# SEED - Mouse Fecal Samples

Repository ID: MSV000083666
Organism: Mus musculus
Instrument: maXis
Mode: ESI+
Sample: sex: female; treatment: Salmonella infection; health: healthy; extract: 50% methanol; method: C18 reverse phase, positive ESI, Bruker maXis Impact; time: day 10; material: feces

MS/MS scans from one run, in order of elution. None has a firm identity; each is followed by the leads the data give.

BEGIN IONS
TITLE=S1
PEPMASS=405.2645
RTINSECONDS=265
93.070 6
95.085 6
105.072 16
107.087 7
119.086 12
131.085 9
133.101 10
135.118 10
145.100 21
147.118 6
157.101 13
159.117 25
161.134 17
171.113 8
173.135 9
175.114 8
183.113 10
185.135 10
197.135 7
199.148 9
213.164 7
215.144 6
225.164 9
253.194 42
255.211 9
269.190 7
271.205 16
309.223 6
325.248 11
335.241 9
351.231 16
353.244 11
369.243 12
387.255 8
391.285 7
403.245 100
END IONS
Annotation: The ion is C24H37O5+.

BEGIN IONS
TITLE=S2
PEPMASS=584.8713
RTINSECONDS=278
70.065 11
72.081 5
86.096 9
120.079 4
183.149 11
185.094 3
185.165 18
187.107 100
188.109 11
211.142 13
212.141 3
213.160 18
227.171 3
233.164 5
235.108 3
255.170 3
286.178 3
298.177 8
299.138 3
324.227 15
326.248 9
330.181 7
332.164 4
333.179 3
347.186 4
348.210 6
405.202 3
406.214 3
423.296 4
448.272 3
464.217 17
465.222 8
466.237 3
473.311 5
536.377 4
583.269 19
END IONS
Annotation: Low-mass fragments fit 86.096 C5H12N+, 70.065 C4H8N+.

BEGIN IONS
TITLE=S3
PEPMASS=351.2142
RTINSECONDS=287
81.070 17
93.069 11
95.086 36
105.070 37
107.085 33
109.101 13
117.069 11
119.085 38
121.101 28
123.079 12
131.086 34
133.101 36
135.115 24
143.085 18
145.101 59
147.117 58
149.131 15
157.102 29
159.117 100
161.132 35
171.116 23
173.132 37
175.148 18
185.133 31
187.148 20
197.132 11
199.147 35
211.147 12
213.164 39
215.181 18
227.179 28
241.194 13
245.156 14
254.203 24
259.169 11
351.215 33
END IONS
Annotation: Low-mass fragments fit 173.132 C13H17+, 171.116 C13H15+, 161.132 C12H17+, 159.117 C12H15+, 147.117 C11H15+, 145.101 C11H13+, 143.085 C11H11+, 133.101 C10H13+, 131.086 C10H11+, 121.101 C9H13+, 119.085 C9H11+, 117.069 C9H9+, 109.101 C8H13+, 107.085 C8H11+, 105.070 C8H9+, 95.086 C7H11+, 93.069 C7H9+, 81.070 C6H9+.
